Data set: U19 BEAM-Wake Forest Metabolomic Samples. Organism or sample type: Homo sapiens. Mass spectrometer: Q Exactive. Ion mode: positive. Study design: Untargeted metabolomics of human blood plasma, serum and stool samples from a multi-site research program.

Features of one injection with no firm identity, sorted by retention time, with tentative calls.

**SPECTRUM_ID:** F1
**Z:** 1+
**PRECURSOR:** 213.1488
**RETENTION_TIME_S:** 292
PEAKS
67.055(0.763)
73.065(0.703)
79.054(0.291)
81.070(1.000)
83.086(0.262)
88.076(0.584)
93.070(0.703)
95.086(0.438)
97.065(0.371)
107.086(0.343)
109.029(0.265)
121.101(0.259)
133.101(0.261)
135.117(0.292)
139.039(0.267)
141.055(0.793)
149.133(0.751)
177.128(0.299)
Losses from the precursor: 2 H2O to 177.128, CH2O2 + H2O to 149.133. C12H21O3+; most likely C12H20O3 as [M+H]+. No structure assigned.

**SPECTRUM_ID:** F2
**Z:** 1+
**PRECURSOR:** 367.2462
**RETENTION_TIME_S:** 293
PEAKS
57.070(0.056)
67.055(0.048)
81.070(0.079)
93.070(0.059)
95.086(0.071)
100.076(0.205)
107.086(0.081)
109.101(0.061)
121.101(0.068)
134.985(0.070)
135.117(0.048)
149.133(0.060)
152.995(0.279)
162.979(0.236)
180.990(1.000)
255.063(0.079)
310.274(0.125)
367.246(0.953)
Tentative composition C19H36NaO5+. Another ion of the same compound would help confirm this.

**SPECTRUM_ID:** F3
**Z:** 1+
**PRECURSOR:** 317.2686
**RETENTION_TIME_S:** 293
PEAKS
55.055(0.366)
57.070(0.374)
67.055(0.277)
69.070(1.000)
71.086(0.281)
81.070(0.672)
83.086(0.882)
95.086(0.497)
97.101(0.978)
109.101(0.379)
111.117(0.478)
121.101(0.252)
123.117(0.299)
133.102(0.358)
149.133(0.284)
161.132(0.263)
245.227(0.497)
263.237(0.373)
Losses from the precursor: 3 H2O to 263.237. [M+H]+ of C18H36O4; probably 9,10-Dihydroxystearic acid, CCCCCCCCC(O)C(O)CCCCCCCC(=O)O or a near isomer. Likely class: Fatty Acyls.

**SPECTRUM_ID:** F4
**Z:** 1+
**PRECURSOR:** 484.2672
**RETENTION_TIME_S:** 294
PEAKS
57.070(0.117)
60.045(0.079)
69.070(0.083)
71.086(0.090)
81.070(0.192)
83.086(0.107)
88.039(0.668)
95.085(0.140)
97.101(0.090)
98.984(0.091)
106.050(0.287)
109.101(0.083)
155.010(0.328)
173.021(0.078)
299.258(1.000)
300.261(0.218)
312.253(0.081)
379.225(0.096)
A weak lead: LPS 15:0, C21H42NO9P, [M+H]+.

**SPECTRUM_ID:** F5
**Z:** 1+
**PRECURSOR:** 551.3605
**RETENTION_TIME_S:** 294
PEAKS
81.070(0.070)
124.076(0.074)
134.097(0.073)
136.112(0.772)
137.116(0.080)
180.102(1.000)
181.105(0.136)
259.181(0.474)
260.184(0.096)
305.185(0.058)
Low-mass fragments fit 136.112 C9H14N+, 134.097 C9H12N+, 124.076 C7H10NO+, 81.070 C6H9+.

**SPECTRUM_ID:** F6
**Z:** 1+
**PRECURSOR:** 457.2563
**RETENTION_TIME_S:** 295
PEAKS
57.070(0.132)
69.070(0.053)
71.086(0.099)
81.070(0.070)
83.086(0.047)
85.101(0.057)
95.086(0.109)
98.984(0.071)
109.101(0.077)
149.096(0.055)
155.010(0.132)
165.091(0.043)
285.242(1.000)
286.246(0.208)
Likely the lipid LPG 14:0 (C20H41O9P, [M+H]+).

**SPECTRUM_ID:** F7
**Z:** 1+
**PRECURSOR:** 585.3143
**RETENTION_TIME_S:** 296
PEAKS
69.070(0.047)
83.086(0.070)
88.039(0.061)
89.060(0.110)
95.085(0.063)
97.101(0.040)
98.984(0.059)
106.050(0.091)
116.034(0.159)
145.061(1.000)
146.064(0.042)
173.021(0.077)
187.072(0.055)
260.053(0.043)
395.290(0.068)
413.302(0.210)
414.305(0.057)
C25H50N2O11P+; most likely C25H49N2O11P as [M+H]+. No structure assigned.
Ranked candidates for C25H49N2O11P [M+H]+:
  CC(C)CCCCCCCCCCCC(O)CC(=O)NCC(=O)NC(COP(=O)(O)OCC(O)CO)C(=O)O (in silico): 15%
  something else: 85%

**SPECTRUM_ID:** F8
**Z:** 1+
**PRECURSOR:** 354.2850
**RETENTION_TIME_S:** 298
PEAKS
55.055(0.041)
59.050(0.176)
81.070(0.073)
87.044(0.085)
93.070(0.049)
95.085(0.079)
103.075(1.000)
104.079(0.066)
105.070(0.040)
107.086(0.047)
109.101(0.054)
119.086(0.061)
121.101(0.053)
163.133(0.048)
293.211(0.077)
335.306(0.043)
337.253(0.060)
Tentatively CCCCOCCOCCOCOCCOCCOCCCC (C17H36O6, [M+NH4]+).
Ranked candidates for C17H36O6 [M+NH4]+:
  CCCCOCCOCCOCOCCOCCOCCCC: 52%
  CC(C)COCCOCCOCOCCOCCOCC(C)C: 6%
  something else: 42%

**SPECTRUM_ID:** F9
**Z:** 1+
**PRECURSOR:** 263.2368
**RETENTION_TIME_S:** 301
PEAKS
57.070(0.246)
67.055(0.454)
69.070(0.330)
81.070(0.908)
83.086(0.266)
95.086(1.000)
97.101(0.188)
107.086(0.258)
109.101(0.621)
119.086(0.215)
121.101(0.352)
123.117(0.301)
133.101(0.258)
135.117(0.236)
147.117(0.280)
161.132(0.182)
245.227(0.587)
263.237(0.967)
Losses from the precursor: H2O to 245.227. Ion formula C18H31O+; adduct and structure open. Likely class: Fatty Acyls.

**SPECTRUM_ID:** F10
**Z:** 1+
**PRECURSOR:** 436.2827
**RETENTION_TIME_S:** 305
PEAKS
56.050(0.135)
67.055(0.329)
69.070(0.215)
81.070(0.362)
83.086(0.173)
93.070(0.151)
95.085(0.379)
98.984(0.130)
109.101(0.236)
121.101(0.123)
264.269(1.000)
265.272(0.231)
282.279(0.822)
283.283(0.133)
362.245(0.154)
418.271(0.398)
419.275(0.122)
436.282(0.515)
Likely the lipid LPE O-16:2 (C21H42NO6P, [M+H]+).

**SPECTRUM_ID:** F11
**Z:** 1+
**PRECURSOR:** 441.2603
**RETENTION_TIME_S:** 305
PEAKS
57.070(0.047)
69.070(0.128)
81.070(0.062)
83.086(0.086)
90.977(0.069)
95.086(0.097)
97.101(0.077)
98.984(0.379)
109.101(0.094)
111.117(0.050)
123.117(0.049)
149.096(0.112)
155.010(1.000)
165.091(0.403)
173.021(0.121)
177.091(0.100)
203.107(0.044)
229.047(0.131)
A weak lead: LPG O-14:1, C20H41O8P, [M+H]+.

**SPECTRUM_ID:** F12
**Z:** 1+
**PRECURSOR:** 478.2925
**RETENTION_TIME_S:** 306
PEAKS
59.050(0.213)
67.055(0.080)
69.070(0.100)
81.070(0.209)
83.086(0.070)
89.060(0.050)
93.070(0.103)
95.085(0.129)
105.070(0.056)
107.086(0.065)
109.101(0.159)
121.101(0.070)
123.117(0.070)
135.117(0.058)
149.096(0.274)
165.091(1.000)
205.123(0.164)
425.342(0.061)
Ion formula C23H45NO7P+; adduct and structure open. A better scan would help confirm this.

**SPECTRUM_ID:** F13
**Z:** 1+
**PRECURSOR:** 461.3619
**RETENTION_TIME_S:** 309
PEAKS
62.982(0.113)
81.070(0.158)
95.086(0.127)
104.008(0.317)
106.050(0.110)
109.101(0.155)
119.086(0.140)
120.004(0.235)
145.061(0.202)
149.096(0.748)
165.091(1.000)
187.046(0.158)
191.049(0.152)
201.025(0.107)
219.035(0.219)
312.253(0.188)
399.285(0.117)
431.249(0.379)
Tentative composition C29H49O4+.

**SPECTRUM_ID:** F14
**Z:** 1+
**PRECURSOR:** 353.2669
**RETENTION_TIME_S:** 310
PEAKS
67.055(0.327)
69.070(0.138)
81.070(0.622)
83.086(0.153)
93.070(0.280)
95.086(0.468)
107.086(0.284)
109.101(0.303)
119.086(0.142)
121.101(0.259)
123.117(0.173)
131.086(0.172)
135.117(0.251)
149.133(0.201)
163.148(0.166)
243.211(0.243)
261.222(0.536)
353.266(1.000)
Low-mass fragments fit 135.117 C10H15+, 121.101 C9H13+, 109.101 C8H13+, 107.086 C8H11+, 95.086 C7H11+, 93.070 C7H9+, 81.070 C6H9+, 67.055 C5H7+.

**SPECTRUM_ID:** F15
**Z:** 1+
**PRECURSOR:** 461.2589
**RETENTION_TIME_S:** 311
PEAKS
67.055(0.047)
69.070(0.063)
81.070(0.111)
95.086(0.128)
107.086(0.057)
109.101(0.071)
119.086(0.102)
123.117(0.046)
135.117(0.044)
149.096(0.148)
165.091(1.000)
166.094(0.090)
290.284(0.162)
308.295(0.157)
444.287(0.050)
Low-mass fragments fit 165.091 C10H13O2+, 149.096 C10H13O+, 119.086 C9H11+, 109.101 C8H13+, 107.086 C8H11+, 95.086 C7H11+, 81.070 C6H9+, 69.070 C5H9+.

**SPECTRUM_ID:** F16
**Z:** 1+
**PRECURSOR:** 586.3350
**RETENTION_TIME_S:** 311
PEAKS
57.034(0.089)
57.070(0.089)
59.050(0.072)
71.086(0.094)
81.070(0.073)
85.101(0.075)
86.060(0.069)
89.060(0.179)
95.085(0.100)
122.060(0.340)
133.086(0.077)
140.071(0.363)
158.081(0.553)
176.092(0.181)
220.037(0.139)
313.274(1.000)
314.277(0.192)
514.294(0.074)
C26H53NO11P+; most likely C26H52NO11P as [M+H]+. No structure assigned.

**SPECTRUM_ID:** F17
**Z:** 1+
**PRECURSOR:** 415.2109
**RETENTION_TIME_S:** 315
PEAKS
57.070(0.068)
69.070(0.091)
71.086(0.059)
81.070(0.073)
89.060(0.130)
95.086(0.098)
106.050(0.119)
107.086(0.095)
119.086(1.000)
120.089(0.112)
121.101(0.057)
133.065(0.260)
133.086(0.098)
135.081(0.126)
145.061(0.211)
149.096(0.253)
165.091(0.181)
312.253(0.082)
Tentative composition C24H31O6+.
Ranked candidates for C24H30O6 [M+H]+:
  Austinoneol, C=C1C2(C)CC3=C(C)C4(C=CC(=O)OC4(C)C)CCC3(C)C1(C(=O)OC)C(=O)C2O: 22%
  something else: 78%

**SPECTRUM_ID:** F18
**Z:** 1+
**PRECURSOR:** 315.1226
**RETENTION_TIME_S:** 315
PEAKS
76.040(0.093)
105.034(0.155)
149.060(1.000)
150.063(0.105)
[M+H]+ of C18H18O5, probably Diethylene glycol dibenzoate, O=C(OCCOCCOC(=O)c1ccccc1)c1ccccc1.
Ranked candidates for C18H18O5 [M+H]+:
  Diethylene glycol dibenzoate, O=C(OCCOCCOC(=O)c1ccccc1)c1ccccc1: 82%
  something else: 18%

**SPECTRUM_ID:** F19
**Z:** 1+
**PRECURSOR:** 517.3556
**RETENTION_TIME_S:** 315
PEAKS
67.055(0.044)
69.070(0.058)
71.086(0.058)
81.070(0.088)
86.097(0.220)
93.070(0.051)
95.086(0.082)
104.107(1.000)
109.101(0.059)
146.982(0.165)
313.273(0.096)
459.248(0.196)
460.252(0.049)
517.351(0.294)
Low-mass fragments fit 109.101 C8H13+, 104.107 C5H14NO+, 95.086 C7H11+, 93.070 C7H9+, 86.097 C5H12N+, 81.070 C6H9+, 71.086 C5H11+, 69.070 C5H9+.

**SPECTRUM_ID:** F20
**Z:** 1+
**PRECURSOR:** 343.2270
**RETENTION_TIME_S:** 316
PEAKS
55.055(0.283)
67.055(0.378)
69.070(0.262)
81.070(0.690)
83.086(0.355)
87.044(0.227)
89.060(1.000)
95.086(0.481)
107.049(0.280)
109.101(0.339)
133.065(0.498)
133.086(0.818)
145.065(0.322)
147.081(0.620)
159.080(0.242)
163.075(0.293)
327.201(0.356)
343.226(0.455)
[M+H]+ of C22H30O3; probably C=CCC=CCC=CCCCCCCCc1cccc(O)c1C(=O)O or a near isomer.
Ranked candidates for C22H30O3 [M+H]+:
  C=CCC=CCC=CCCCCCCCc1cccc(O)c1C(=O)O: 45%
  something else: 55%

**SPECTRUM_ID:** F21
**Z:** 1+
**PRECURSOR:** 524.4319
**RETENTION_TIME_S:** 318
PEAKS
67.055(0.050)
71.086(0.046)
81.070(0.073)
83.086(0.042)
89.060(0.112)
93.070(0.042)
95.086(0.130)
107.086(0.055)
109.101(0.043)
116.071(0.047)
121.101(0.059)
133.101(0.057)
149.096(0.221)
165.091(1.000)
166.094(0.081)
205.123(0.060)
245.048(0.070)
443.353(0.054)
C31H58NO5+; most likely C31H54O5 as [M+NH4]+. No structure assigned.

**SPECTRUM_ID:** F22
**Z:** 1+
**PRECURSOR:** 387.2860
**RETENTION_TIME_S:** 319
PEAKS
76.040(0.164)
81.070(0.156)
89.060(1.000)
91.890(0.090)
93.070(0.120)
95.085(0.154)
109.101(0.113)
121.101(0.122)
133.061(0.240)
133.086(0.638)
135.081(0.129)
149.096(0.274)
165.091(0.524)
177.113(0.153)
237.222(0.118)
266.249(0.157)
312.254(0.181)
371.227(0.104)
Losses from the precursor: C2H5NO2 to 312.254. Low-mass fragments fit 165.091 C10H13O2+, 149.096 C10H13O+, 135.081 C9H11O+, 133.086 C6H13O3+, 95.085 C7H11+, 89.060 C4H9O2+, 81.070 C6H9+, 76.040 C2H6NO2+. Tentative formulas, best first: C20H39N2O5+ (93% of fragment height).

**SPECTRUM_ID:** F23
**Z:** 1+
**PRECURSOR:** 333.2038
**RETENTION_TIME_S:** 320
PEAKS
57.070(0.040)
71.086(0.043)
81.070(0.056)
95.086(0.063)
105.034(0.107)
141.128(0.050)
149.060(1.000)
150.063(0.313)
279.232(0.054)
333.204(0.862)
Tentative composition C18H30NaO4+. Another ion of the same compound would help confirm this.

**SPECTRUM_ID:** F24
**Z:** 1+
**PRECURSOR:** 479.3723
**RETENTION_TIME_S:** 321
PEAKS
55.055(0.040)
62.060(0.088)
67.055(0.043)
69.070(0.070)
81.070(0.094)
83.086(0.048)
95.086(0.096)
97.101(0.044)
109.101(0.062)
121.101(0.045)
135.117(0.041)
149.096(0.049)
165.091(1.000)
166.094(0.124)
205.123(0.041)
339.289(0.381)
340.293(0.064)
Tentatively Cc1c(C)c2c(c(C)c1O)CCC(C)(CCCC(C)CCCC(C)(O)CCC(O)C(C)(C)O)O2 or a related isomer (C29H50O5, [M+H]+).
Ranked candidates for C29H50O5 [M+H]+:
  Cc1c(C)c2c(c(C)c1O)CCC(C)(CCCC(C)CCCC(C)(O)CCC(O)C(C)(C)O)O2: 33%
  Cc1c(C)c2c(c(C)c1O)CCC(C)(CCCC(CO)CCCC(CO)CCCC(C)CO)O2: 10%
  CCC(O)C(O)CCC(C)(O)CCCC(C)CCCC1(C)CCc2c(C)c(O)c(C)c(C)c2O1: 6%
  something else: 51%

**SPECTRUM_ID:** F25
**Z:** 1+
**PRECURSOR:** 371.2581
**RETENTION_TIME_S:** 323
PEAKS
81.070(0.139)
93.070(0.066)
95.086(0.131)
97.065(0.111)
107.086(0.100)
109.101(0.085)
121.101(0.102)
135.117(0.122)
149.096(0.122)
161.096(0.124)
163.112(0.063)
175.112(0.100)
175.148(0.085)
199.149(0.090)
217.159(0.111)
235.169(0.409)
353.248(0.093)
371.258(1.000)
Losses from the precursor: H2O to 353.248. [M+H]+ of C24H34O3, probably 3-oxochola-4,6-dien-24-oate, CC(CCC(=O)O)C1CCC2C3C=CC4=CC(=O)CCC4(C)C3CCC12C.
Ranked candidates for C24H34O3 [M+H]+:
  3-oxochola-4,6-dien-24-oate, CC(CCC(=O)O)C1CCC2C3C=CC4=CC(=O)CCC4(C)C3CCC12C: 88%
  something else: 12%
